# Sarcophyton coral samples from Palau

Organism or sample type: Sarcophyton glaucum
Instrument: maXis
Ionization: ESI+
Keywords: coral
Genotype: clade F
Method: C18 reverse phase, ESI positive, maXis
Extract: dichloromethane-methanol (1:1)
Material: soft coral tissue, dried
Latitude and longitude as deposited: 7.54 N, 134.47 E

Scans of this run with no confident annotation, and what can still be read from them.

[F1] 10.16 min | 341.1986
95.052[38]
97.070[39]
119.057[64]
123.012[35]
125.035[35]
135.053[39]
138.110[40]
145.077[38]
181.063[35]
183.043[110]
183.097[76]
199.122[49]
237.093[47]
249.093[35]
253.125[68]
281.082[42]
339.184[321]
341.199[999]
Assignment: Low-mass fragments fit 145.077 C9H9N2+, 125.035 C5H5N2O2+. No confident formula. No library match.

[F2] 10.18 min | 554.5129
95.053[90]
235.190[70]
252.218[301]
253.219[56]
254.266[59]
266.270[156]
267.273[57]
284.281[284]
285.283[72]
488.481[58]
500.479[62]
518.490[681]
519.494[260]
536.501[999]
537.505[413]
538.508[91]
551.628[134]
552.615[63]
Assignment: Losses from the precursor: H2O to 536.501, 2 H2O to 518.490. No confident formula. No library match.

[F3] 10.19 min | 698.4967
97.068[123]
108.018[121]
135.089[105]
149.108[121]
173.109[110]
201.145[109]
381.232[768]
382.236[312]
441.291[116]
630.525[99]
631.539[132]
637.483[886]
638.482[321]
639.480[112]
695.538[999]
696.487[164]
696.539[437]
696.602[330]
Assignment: Low-mass fragments fit 149.108 C9H13N2+. No confident formula. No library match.
